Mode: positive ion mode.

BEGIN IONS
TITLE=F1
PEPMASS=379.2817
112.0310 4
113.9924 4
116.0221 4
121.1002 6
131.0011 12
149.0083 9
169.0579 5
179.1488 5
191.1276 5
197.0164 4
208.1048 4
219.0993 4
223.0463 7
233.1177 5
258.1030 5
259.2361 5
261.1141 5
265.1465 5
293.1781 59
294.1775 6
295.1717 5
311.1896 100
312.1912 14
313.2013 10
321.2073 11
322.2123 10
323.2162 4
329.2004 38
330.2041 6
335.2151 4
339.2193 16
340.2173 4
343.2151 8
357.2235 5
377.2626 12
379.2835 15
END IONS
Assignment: The ion is C21H40NaO4+. Another ion of the same compound would help confirm this. Much of the strong signal is not assigned to this ion. It comes off at 641 s.

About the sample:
Species: Mus musculus
Instrument: maXis
Preparation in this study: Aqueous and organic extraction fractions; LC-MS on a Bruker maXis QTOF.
Sample: extract: aqueous
Project: Mouse dataset
